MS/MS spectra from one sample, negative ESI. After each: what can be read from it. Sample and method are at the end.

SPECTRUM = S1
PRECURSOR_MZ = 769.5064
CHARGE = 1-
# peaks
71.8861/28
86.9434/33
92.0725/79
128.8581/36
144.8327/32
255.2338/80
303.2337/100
Best ion formula, uncertain: C42H74O10P-. It comes off at 10.8 min. Energy setting: 24.

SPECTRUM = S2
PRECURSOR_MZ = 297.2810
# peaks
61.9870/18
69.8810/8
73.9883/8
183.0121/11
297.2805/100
Best ion formula, uncertain: C19H37O2-. The spectrum may be mixed. It comes off at 10.9 min. Energy setting: 24.

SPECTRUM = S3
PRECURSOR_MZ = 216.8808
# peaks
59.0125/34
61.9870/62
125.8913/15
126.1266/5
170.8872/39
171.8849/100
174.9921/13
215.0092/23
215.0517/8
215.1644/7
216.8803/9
Reads as inorganic or metal-containing ion. (p = 0.80) The spectrum may be mixed. It comes off at 10.9 min. Energy setting: 24.

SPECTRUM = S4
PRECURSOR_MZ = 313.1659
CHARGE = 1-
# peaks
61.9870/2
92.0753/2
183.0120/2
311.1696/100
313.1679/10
Best ion formula, uncertain: C17H27O3S-. What was isolated is the M+2 isotope of that ion. (p = 0.57). It comes off at 11.0 min. Energy setting: 24.

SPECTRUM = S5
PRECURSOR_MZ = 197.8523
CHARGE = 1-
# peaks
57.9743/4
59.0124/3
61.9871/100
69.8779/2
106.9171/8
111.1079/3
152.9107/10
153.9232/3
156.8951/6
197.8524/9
Reads as inorganic or metal-containing ion. (p = 0.80) The spectrum may be mixed. It comes off at 11.2 min. Energy setting: 24.

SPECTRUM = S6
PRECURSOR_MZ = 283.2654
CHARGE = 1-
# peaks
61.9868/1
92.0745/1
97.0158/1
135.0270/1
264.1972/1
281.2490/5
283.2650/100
The ion is C18H35O2-. May be an in-source fragment. It comes off at 11.2 min. Energy setting: 24.

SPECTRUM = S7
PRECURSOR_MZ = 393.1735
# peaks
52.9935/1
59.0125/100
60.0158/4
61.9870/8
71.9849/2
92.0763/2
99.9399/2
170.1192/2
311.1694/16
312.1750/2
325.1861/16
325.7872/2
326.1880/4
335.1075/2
Best ion formula, uncertain: C19H30NaO5S-. This ion alone may not settle the call. It comes off at 11.3 min. Energy setting: 24.

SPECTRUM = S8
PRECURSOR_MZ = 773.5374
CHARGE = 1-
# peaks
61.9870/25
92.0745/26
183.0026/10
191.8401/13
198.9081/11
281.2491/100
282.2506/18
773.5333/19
Best ion formula, uncertain: C42H78O10P-. It comes off at 11.4 min. Energy setting: 24.

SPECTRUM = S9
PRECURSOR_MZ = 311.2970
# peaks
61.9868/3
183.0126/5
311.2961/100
The ion is C20H39O2-. May be an in-source fragment. The spectrum may be mixed. It comes off at 11.4 min. Energy setting: 24.

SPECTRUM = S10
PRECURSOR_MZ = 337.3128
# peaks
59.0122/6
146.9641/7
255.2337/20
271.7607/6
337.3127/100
Likely formula C22H42O2 ([M-H]-, ion C22H41O2-). (p = 0.77). It comes off at 11.4 min. Energy setting: 24.
Peak assignments: 255.2337 = C16H31O2- | 337.3127 = precursor

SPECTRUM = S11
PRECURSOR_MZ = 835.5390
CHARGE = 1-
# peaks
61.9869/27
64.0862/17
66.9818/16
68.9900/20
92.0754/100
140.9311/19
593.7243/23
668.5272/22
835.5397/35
The ion is C43H80O13P-. This scan alone may not settle the call. It comes off at 11.4 min. Energy setting: 24.

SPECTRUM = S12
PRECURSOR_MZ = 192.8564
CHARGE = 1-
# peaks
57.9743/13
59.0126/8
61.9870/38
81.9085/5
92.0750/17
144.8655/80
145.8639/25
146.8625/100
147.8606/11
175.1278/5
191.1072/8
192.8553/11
Reads as inorganic or metal-containing ion. (p = 0.80) The spectrum may be mixed. It comes off at 11.5 min. Energy setting: 24.

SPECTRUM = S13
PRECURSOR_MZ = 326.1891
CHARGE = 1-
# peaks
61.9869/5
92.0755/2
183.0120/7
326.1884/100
The ion is C18H29O3S-. What was isolated is the M+1 isotope of that ion. It comes off at 11.5 min. Energy setting: 24.

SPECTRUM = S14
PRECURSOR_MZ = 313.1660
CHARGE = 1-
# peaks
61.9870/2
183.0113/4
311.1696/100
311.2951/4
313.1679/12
Best ion formula, uncertain: C17H27O3S-. What was isolated is the M+2 isotope of that ion. (p = 0.56). It comes off at 11.6 min. Energy setting: 24.

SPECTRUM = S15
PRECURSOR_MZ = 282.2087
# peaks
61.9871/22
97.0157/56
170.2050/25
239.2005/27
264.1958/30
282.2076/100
Best ion formula, uncertain: C16H28NO3-. It comes off at 11.6 min. Energy setting: 24.

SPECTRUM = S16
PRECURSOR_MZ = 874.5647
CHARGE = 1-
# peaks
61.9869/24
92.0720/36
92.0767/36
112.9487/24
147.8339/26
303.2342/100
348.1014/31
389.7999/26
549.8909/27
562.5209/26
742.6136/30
Best ion formula, uncertain: C49H81NO10P-. (p = 0.80). It comes off at 11.7 min. Energy setting: 24.
Peak assignments: 92.0720 = C3H10NO2- | 348.1014 = C17H19NO5P- | 562.5209 = C36H68NO3-

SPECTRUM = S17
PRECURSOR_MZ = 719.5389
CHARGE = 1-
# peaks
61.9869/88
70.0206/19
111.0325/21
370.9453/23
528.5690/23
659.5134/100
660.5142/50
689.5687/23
The ion is C38H76N2O8P-. This scan alone may not settle the call. It comes off at 11.9 min. Energy setting: 24.

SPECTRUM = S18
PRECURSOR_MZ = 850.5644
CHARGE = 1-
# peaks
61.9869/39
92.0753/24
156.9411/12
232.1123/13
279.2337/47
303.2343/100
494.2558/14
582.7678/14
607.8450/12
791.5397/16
Best ion formula, uncertain: C47H81NO10P-. (p = 0.81). It comes off at 12.1 min. Energy setting: 24.
Peak assignments: 279.2337 = C18H31O2-

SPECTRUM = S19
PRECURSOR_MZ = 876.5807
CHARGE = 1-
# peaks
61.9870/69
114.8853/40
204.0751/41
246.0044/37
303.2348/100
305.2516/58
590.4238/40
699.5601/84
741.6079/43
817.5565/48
Best ion formula, uncertain: C49H83NO10P-. It comes off at 12.1 min. Energy setting: 24.

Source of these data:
Source: Homo sapiens
Instrument: Thermo Q Exactive Orbitrap
Study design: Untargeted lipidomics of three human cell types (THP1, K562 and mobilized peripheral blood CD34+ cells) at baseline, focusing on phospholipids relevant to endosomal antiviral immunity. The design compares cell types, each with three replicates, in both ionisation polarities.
Material: cultured cells
Strain: mobilized peripheral blood CD34+ cells
Sample: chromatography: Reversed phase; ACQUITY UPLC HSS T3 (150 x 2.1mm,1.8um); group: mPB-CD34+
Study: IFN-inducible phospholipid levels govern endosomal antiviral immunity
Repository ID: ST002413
